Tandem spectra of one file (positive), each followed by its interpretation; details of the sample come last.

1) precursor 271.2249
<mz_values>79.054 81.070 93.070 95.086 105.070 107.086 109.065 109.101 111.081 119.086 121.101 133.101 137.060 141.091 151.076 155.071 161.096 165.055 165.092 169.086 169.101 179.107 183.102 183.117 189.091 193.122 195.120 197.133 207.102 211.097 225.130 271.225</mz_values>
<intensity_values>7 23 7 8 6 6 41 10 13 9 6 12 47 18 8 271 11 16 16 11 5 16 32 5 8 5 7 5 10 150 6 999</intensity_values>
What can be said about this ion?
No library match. No confident formula. Eluted at 8.4 min.

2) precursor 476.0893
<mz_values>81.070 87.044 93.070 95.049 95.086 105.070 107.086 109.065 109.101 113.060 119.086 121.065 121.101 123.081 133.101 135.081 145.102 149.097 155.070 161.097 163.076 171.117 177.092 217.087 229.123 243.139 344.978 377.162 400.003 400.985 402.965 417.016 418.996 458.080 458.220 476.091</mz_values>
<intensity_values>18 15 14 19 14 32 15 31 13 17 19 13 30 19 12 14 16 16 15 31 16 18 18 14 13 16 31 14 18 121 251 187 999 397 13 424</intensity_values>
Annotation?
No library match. No confident formula. Precursor loses H2O to 458.080, C3H9N to 417.016. Eluted at 8.4 min.

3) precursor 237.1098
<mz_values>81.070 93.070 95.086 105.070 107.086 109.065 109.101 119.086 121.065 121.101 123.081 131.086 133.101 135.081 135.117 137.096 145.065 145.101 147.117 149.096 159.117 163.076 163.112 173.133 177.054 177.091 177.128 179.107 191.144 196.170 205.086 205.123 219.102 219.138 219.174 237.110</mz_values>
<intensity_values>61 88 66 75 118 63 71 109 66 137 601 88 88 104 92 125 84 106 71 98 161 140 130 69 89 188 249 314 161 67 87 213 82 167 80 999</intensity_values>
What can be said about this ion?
Best ion formula, uncertain: C11H18NaO4+. Eluted at 8.5 min.
Peaks:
  m/z 81.070 C6H9+
  m/z 93.070 C7H9+
  m/z 95.086 C7H11+
  m/z 105.070 C8H9+
  m/z 107.086 C8H11+
  m/z 109.065 C7H9O+
  m/z 109.101 C8H13+
  m/z 119.086 C9H11+
  m/z 121.065 C8H9O+
  m/z 121.101 C9H13+
  m/z 123.081 C8H11O+
  m/z 131.086 C10H11+
  m/z 133.101 C10H13+
  m/z 135.081 C9H11O+
  m/z 135.117 C10H15+
  m/z 137.096 C9H13O+
  m/z 145.065 C10H9O+ loss of CH9NaO3
  m/z 145.101 C11H13+ loss of H5NaO4
  m/z 149.096 C10H13O+ loss of CH5NaO3
  m/z 163.076 C10H11O2+ loss of CH7NaO2
  m/z 163.112 C11H15O+ loss of H3NaO3
  m/z 177.091 C11H13O2+ loss of H5NaO2
  m/z 179.107 C11H15O2+ loss of H3NaO2
  m/z 237.110 C11H18NaO4+ precursor

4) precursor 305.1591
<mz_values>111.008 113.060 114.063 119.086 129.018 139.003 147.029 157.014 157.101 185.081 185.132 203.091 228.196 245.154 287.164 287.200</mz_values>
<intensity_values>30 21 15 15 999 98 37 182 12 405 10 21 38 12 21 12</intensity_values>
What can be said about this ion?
Tentatively 1,3-Dibutyl citrate, CCCCOC(=O)CC(O)(CC(=O)OCCCC)C(=O)O or a related isomer (C14H24O7, [M+H]+). Eluted at 8.6 min.
Peaks:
  m/z 129.018 C5H5O4+
  m/z 157.014 C6H5O5+
  m/z 185.081 C9H13O4+

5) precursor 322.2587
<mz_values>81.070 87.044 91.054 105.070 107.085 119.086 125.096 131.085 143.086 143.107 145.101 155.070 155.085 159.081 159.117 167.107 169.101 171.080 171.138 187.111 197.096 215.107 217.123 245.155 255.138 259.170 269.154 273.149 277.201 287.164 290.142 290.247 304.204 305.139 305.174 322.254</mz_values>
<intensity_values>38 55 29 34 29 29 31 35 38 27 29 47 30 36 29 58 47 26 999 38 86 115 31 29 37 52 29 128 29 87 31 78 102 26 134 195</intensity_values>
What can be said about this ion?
Best ion formula, uncertain: C16H36NO5+. The call may need more than this one scan. Eluted at 8.7 min.
Peaks:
  m/z 87.044 C4H7O2+
  m/z 155.070 C8H11O3+
  m/z 167.107 C10H15O2+
  m/z 171.138 C10H19O2+

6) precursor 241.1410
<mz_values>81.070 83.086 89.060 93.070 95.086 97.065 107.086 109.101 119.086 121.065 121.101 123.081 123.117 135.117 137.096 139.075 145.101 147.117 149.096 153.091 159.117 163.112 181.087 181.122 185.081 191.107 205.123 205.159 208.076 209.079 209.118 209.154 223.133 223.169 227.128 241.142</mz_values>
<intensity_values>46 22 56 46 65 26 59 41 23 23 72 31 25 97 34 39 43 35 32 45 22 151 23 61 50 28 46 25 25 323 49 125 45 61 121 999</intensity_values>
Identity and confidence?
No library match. No confident formula. Fragments with one fitting formula: 89.060 C4H9O2+, 83.086 C6H11+. Eluted at 8.7 min.

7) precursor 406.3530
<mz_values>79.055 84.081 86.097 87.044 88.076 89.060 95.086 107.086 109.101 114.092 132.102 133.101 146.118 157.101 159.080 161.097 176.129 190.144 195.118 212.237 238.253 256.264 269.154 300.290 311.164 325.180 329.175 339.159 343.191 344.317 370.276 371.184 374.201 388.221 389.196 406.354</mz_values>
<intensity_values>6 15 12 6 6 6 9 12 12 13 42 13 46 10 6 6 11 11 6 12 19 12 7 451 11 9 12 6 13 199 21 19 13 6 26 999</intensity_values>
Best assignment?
Tentatively CCCCCCCCCCCCN(CCOCCO)CCOCCOCCO or a related isomer (C22H47NO5, [M+H]+). Eluted at 8.8 min.
Chance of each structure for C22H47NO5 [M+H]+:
  CCCCCCCCCCCCN(CCOCCO)CCOCCOCCO 0.64
  not listed 0.36
Peaks:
  m/z 132.102 C6H14NO2+
  m/z 146.118 C7H16NO2+
  m/z 300.290 C18H38NO2+
  m/z 344.317 C20H42NO3+ loss of C2H6O2
  m/z 406.354 C22H48NO5+ precursor

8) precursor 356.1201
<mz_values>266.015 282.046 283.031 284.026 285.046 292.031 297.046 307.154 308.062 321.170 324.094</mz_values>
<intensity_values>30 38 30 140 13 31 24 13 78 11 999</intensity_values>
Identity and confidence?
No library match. No confident formula. Precursor loses CH4O to 324.094. Eluted at 8.9 min.

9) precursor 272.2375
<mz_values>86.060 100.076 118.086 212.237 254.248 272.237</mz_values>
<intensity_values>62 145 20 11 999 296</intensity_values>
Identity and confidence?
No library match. No confident formula. Eluted at 8.9 min.

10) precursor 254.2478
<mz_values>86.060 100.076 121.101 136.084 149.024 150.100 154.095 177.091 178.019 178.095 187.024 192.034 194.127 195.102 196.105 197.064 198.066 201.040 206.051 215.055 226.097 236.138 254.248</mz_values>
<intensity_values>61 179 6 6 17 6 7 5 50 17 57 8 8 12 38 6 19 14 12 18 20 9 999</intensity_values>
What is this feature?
Best ion formula, uncertain: C16H32NO+. Eluted at 8.9 min.
Peaks:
  m/z 86.060 C4H8NO+
  m/z 100.076 C5H10NO+
  m/z 254.248 C16H32NO+ precursor

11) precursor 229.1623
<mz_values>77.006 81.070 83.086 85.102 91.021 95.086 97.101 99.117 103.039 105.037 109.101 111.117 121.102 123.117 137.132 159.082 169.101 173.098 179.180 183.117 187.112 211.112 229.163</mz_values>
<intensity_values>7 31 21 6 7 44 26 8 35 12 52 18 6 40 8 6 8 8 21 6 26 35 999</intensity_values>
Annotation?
Best ion formula, uncertain: C13H25OS+. Eluted at 9.0 min.
Peaks:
  m/z 77.006 C2H5OS+
  m/z 81.070 C6H9+
  m/z 83.086 C6H11+
  m/z 85.102 C6H13+
  m/z 91.021 C3H7OS+
  m/z 95.086 C7H11+
  m/z 97.101 C7H13+
  m/z 99.117 C7H15+
  m/z 105.037 C4H9OS+
  m/z 109.101 C8H13+
  m/z 111.117 C8H15+
  m/z 121.102 C9H13+
  m/z 123.117 C9H15+
  m/z 137.132 C10H17+ loss of C3H8OS
  m/z 179.180 C13H23+ loss of H2OS
  m/z 229.163 C13H25OS+ precursor

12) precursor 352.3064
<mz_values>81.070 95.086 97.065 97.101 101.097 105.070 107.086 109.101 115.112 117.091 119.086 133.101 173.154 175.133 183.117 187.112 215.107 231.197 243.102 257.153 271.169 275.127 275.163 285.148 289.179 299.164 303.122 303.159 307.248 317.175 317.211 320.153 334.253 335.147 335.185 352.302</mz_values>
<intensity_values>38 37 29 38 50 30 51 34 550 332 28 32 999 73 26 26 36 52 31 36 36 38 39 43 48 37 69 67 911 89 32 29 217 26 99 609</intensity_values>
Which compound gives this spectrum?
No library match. No confident formula. Precursor loses C2H7N to 307.248. Fragments with one fitting formula: 117.091 C6H13O2+, 115.112 C7H15O+, 107.086 C8H11+, 101.097 C6H13O+. Eluted at 9.0 min.

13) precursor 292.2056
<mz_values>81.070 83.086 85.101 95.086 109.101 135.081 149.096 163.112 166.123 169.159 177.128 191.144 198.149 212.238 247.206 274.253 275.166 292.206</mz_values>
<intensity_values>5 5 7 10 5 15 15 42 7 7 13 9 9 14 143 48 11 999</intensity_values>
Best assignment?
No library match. No confident formula. Fragments with one fitting formula: 95.086 C7H11+, 85.101 C6H13+. Eluted at 9.2 min.

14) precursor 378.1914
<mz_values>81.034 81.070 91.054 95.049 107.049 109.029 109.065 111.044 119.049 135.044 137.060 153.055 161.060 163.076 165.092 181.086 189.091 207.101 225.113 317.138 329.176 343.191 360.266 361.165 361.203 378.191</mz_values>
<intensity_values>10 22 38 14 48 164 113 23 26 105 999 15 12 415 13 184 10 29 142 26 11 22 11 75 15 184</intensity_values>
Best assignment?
[M+NH4]+ of C20H24O6; best candidate, uncertain: Dibenzo-18-crown-6, c1ccc2c(c1)OCCOCCOc1ccccc1OCCOCCO2. Eluted at 9.2 min.
Chance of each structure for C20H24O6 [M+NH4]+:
  Dibenzo-18-crown-6, c1ccc2c(c1)OCCOCCOc1ccccc1OCCOCCO2 0.69
  c1ccc2c(c1)OCCOCCOCCOc1ccccc1OCCO2 0.07
  not listed 0.24
Peaks:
  m/z 107.049 C7H7O+
  m/z 109.029 C6H5O2+
  m/z 109.065 C7H9O+
  m/z 135.044 C8H7O2+
  m/z 137.060 C8H9O2+
  m/z 163.076 C10H11O2+
  m/z 181.086 C10H13O3+
  m/z 225.113 C12H17O4+
  m/z 361.165 C20H25O6+ loss of NH3
  m/z 378.191 C20H28NO6+ precursor

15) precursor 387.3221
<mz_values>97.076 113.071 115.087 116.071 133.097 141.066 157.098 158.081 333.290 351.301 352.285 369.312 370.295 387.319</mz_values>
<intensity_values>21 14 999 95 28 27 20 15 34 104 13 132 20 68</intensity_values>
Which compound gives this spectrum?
Tentatively 3-hydroxyhexadecanoyl ornithine, CCCCCCCCCCCCCC(O)CC(=O)NC(CCCN)C(=O)O or a related isomer (C21H42N2O4, [M+H]+). Likely class: Carboxylic acids and derivatives. Eluted at 9.4 min.
Chance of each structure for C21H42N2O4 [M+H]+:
  3-hydroxyhexadecanoyl ornithine, CCCCCCCCCCCCCC(O)CC(=O)NC(CCCN)C(=O)O 0.62
  not listed 0.38
Peaks:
  m/z 115.087 C5H11N2O+
  m/z 116.071 C5H10NO2+
  m/z 351.301 C21H39N2O2+ loss of 2 H2O
  m/z 369.312 C21H41N2O3+ loss of H2O
  m/z 387.319 C21H43N2O4+ precursor

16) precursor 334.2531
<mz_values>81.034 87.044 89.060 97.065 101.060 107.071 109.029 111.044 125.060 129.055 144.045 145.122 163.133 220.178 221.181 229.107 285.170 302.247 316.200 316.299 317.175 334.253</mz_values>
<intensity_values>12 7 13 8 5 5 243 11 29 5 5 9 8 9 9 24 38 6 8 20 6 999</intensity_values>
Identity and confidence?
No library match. No confident formula. Fragments with one fitting formula: 125.060 C7H9O2+, 109.029 C6H5O2+, 89.060 C4H9O2+. Eluted at 9.5 min.

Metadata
Source given for the study: environmental samples
Mass spectrometer: Q-Exactive
Preparation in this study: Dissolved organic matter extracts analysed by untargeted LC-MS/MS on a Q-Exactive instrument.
Sample metadata: method: Q-Exactive LC-MS/MS; material: seawater dissolved organic matter extract
Data set: DOM Scripps Pier - 02162016
